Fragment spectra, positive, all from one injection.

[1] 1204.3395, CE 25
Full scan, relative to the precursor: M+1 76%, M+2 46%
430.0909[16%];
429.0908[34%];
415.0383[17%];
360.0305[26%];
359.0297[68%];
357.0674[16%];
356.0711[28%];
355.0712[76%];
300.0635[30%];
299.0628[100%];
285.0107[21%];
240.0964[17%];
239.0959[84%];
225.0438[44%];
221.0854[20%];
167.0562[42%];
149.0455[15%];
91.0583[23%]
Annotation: Likely siloxane background ion. Elutes at 959 s.

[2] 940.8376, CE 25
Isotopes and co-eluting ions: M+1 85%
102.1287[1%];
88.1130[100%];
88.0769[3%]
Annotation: Ion formula probably C60H110NO6+. Elutes at 968 s.

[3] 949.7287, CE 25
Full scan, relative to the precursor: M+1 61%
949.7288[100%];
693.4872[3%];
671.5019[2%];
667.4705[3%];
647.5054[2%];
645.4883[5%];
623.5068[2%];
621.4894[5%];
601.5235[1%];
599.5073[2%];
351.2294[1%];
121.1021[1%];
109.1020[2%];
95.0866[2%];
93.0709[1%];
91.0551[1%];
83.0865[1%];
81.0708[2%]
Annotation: Ion formula probably C61H98NaO6+. Elutes at 960 s.
Peak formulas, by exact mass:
81.0708 C6H9+
83.0865 C6H11+
91.0551 C7H7+
93.0709 C7H9+
95.0866 C7H11+
109.1020 C8H13+
121.1021 C9H13+
621.4894 C39H66NaO4+
645.4883 C41H66NaO4+
647.5054 C41H68NaO4+
949.7288 precursor

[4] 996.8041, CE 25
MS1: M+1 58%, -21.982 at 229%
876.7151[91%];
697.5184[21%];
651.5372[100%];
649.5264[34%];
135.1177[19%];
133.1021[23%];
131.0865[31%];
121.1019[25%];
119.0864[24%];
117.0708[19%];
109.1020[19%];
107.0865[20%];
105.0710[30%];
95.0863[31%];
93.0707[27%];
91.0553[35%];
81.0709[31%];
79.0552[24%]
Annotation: Ion formula C65H106NO6+; adduct and structure open. Elutes at 968 s.
Peak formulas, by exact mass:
79.0552 C6H7+
81.0709 C6H9+
91.0553 C7H7+
93.0707 C7H9+
95.0863 C7H11+
105.0710 C8H9+
107.0865 C8H11+
109.1020 C8H13+
117.0708 C9H9+
119.0864 C9H11+
121.1019 C9H13+
131.0865 C10H11+
133.1021 C10H13+
135.1177 C10H15+
649.5264 C43H69O4+
876.7151 C56H94NO6+

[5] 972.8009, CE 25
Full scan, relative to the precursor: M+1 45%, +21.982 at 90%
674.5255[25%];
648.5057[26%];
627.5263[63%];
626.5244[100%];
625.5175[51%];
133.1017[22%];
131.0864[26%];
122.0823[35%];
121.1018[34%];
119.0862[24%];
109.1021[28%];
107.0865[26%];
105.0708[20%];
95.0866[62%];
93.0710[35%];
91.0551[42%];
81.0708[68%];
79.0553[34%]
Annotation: Ion formula C63H106NO6+; adduct and structure open. A better scan would help confirm this. Elutes at 957 s.
Peak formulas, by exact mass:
79.0553 C6H7+
81.0708 C6H9+
91.0551 C7H7+
93.0710 C7H9+
95.0866 C7H11+
105.0708 C8H9+
107.0865 C8H11+
109.1021 C8H13+
119.0862 C9H11+
121.1018 C9H13+
131.0864 C10H11+
133.1017 C10H13+
627.5263 C40H69NO4+•
648.5057 C42H66NO4+

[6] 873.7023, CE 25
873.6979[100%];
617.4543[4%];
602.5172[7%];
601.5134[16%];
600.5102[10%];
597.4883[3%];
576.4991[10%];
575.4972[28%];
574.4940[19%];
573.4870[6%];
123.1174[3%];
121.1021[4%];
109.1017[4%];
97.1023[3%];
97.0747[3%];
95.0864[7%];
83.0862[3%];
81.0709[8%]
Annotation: Ion formula C55H94NaO6+; adduct and structure open. A better scan would help confirm this. The spectrum may be mixed. Elutes at 966 s.

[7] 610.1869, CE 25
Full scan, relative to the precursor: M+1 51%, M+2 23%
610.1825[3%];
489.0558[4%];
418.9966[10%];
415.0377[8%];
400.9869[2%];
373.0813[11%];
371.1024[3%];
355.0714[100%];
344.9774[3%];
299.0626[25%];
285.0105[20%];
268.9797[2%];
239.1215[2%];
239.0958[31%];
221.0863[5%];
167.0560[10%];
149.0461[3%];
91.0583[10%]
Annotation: Likely siloxane background ion. Elutes at 971 s.

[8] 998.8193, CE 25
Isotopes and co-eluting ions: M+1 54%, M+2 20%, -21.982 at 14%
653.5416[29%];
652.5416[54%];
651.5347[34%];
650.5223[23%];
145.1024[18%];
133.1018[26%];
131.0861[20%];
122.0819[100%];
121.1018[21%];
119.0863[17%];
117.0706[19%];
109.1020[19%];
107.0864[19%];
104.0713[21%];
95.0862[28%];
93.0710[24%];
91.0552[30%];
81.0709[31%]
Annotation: Ion formula C65H108NO6+; adduct and structure open. A better scan would help confirm this. Elutes at 965 s.
Peak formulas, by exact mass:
81.0709 C6H9+
91.0552 C7H7+
93.0710 C7H9+
95.0862 C7H11+
107.0864 C8H11+
109.1020 C8H13+
117.0706 C9H9+
119.0863 C9H11+
121.1018 C9H13+
131.0861 C10H11+
133.1018 C10H13+
145.1024 C11H13+
650.5223 C42H68NO4+
653.5416 C42H71NO4+•

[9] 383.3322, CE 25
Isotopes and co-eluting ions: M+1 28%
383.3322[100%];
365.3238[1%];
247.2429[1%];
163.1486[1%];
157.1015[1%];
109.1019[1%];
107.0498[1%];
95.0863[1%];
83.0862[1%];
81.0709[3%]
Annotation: [M+H]+ of C27H42O; best candidate, uncertain: 3,5-cholestadien-7-one, CC(C)CCCC(C)C1CCC2C3C(=O)C=C4C=CCCC4(C)C3CCC12C. Likely class: Steroids and steroid derivatives. Elutes at 969 s.
Peak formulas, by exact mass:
81.0709 C6H9+
83.0862 C6H11+
95.0863 C7H11+
107.0498 C7H7O+
109.1019 C8H13+
163.1486 C12H19+
365.3238 C27H41+
383.3322 precursor
Candidates, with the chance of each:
3,5-cholestadien-7-one, CC(C)CCCC(C)C1CCC2C3C(=O)C=C4C=CCCC4(C)C3CCC12C as [M+H]+ 51%
CC(C)CCCC(C)C1CCC2C3=CC=C4CC(=O)CCC4(C)C3CCC21C as [M+H]+ 13%
7-Oxocholesterol, CC(C)CCCC(C)C1CCC2C3C(=O)C=C4CC(O)CCC4(C)C3CCC12C as [M+H-H2O]+ 4%
CC(C)CCCC(C)C1CCC2C3C(C=O)=C4C=CCCC4(C)C3CCC12C as [M+H]+ 4%
not listed 28%

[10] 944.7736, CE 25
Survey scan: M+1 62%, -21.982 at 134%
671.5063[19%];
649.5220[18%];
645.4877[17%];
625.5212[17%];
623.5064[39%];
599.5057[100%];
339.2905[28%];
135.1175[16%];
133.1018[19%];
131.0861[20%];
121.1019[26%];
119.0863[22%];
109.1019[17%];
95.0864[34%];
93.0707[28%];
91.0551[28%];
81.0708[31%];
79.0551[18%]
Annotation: Ion formula C61H102NO6+; adduct and structure open. Elutes at 960 s.
Peak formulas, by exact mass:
79.0551 C6H7+
81.0708 C6H9+
91.0551 C7H7+
93.0707 C7H9+
95.0864 C7H11+
109.1019 C8H13+
119.0863 C9H11+
121.1019 C9H13+
131.0861 C10H11+
133.1018 C10H13+
135.1175 C10H15+
623.5064 C41H67O4+
649.5220 C43H69O4+
671.5063 C45H67O4+

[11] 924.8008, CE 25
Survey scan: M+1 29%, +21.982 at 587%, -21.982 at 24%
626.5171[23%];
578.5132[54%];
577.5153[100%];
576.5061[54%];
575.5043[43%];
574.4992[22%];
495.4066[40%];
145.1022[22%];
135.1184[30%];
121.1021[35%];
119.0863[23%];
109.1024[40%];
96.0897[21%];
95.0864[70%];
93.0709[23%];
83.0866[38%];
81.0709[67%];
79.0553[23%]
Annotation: Ion formula probably C59H106NO6+. A better scan would help confirm this. Elutes at 969 s.
Peak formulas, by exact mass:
79.0553 C6H7+
81.0709 C6H9+
83.0866 C6H11+
93.0709 C7H9+
95.0864 C7H11+
109.1024 C8H13+
119.0863 C9H11+
121.1021 C9H13+
135.1184 C10H15+
145.1022 C11H13+
495.4066 C30H55O5+
574.4992 C37H66O4+•
626.5171 C40H68NO4+

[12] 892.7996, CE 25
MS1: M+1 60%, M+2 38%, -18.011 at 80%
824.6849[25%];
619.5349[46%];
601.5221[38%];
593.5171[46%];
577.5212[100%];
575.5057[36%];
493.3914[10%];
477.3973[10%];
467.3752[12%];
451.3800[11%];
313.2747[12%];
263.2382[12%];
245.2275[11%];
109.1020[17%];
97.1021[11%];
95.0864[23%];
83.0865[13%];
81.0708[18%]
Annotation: Ion formula C55H106NO7+; adduct and structure open. Likely class: Glycerolipids. Elutes at 964 s.
Peak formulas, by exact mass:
81.0708 C6H9+
83.0865 C6H11+
95.0864 C7H11+
97.1021 C7H13+
109.1020 C8H13+
245.2275 C18H29+
263.2382 C18H31O+
451.3800 C28H51O4+
467.3752 C28H51O5+
477.3973 C30H53O4+
493.3914 C30H53O5+
575.5057 C37H67O4+
593.5171 C37H69O5+
619.5349 C39H71O5+

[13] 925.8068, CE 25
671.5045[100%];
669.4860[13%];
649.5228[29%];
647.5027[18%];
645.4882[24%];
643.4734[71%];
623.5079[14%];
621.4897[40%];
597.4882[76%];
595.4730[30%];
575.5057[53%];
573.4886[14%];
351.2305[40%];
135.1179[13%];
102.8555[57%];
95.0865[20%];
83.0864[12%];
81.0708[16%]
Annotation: Ion formula probably C59H106NO6+. The selected precursor is its M+1 isotope peak. The spectrum may be mixed. Elutes at 970 s.

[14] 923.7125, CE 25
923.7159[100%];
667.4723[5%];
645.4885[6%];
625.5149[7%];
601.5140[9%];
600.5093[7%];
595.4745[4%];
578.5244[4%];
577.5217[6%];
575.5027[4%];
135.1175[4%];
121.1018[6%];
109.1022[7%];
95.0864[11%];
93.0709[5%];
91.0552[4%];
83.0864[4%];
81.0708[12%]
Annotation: Ion formula probably C59H96NaO6+. The spectrum may be mixed. Elutes at 961 s.
Peak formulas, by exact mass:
81.0708 C6H9+
83.0864 C6H11+
91.0552 C7H7+
93.0709 C7H9+
95.0864 C7H11+
109.1022 C8H13+
121.1018 C9H13+
135.1175 C10H15+
645.4885 C41H66NaO4+
923.7159 precursor

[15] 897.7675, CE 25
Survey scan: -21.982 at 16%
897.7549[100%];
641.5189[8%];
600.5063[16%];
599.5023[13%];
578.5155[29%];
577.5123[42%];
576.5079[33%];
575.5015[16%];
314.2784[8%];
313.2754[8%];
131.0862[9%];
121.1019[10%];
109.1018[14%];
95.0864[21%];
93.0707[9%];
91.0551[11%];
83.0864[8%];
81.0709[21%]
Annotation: Ion formula probably C56H101N2O6+. Another ion of the same compound would help confirm this. Elutes at 967 s.
Peak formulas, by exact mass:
81.0709 C6H9+
83.0864 C6H11+
91.0551 C7H7+
93.0707 C7H9+
95.0864 C7H11+
109.1018 C8H13+
121.1019 C9H13+
131.0862 C10H11+
313.2754 C19H37O3+
576.5079 C39H64N2O+•
577.5123 C39H65N2O+
599.5023 C34H67N2O6+
641.5189 C41H69O5+

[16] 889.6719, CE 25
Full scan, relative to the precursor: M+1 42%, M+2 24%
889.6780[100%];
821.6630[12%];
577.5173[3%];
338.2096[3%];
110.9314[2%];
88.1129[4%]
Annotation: Ion formula C55H94KO6+; adduct and structure open. Another ion of the same compound would help confirm this. Elutes at 956 s.

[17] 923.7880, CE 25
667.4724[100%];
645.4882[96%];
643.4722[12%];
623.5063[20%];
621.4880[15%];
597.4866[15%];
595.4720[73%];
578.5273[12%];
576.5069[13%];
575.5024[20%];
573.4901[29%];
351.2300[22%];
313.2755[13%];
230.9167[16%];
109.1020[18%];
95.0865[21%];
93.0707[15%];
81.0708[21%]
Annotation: Ion formula probably C58H103N2O6+. Another ion of the same compound would help confirm this. The spectrum may be mixed. Elutes at 958 s.
Peak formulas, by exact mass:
81.0708 C6H9+
93.0707 C7H9+
95.0865 C7H11+
109.1020 C8H13+
313.2755 C19H37O3+
351.2300 C19H31N2O4+
575.5024 C32H67N2O6+
576.5069 C39H64N2O+•
595.4720 C34H63N2O6+
597.4866 C34H65N2O6+
621.4880 C36H65N2O6+
643.4722 C38H63N2O6+
645.4882 C38H65N2O6+

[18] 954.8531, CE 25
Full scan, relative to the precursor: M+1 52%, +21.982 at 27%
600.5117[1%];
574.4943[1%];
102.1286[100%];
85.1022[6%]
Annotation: Ion formula probably C61H112NO6+. Elutes at 967 s.
Peak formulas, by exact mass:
85.1022 C6H13+

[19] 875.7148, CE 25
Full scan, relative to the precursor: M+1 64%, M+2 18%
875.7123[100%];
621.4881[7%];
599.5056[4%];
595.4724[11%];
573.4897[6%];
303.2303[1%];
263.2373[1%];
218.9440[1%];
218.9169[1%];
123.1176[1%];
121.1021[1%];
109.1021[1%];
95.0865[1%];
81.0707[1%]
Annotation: Ion formula probably C55H96NaO6+. Elutes at 966 s.
Peak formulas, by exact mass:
81.0707 C6H9+
95.0865 C7H11+
109.1021 C8H13+
121.1021 C9H13+
123.1176 C9H15+
263.2373 C16H32NaO+
573.4897 C35H66NaO4+
595.4724 C37H64NaO4+
599.5056 C37H68NaO4+
621.4881 C39H66NaO4+
875.7123 precursor

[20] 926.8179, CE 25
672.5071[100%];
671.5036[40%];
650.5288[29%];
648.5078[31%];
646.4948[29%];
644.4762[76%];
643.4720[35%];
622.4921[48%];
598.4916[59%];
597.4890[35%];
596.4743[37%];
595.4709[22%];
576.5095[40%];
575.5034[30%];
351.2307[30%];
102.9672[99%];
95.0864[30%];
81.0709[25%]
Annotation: Ion formula probably C59H108NO6+. A better scan would help confirm this. The spectrum may be mixed. Elutes at 970 s.

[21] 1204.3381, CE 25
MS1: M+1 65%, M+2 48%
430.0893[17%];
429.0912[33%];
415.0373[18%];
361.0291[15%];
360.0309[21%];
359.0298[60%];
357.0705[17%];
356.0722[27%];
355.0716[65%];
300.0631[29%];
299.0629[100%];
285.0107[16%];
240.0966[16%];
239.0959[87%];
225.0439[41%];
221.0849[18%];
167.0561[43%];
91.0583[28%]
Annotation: Likely siloxane background ion. Elutes at 968 s.

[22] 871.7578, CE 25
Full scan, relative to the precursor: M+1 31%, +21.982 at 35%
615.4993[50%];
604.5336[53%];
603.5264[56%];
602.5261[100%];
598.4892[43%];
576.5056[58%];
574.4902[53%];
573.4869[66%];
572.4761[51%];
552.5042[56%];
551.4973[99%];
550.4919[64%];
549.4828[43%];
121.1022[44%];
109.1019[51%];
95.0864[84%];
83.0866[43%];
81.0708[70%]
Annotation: Ion formula C55H100NO6+; adduct and structure open. The selected precursor is its M+1 isotope peak. Elutes at 962 s.

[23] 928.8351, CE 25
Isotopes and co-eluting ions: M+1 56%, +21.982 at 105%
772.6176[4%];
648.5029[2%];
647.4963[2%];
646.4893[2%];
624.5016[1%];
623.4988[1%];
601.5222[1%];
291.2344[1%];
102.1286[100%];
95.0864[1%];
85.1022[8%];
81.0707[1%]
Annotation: Ion formula probably C59H110NO6+. Elutes at 964 s.
Peak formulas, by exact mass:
85.1022 C6H13+

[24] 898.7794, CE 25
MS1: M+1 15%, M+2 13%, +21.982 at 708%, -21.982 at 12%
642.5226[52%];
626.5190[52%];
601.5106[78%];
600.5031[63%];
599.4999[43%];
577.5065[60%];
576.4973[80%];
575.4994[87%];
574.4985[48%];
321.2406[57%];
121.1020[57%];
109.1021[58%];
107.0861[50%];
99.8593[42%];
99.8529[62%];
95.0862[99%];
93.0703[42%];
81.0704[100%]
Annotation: Ion formula C57H102NO6+; adduct and structure open. The selected precursor is its M+2 isotope peak. Elutes at 958 s.

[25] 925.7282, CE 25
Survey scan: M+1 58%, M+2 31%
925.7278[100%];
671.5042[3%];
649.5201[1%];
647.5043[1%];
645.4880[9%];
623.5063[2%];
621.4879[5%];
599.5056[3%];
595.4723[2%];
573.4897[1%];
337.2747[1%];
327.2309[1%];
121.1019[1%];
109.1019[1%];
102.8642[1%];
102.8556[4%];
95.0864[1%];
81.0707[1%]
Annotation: Ion formula probably C59H98NaO6+. Elutes at 961 s.
Peak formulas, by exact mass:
81.0707 C6H9+
95.0864 C7H11+
109.1019 C8H13+
121.1019 C9H13+
327.2309 C20H32NaO2+
337.2747 C19H38NaO3+
573.4897 C35H66NaO4+
595.4723 C37H64NaO4+
599.5056 C37H68NaO4+
621.4879 C39H66NaO4+
645.4880 C41H66NaO4+
647.5043 C41H68NaO4+
649.5201 C41H70NaO4+
671.5042 C43H68NaO4+
925.7278 precursor

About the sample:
Source: Mus musculus
Instrument: Thermo Q Exactive Plus Orbitrap
Study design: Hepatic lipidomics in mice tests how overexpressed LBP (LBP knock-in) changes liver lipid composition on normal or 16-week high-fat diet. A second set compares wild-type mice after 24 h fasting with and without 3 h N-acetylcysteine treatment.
Run details: method: positive mode, reversed phase C18; genotype: LBP overexpression knock-in (LBP KI/KI); time: 16 weeks; treatment: high-fat diet; material: liver
Dataset: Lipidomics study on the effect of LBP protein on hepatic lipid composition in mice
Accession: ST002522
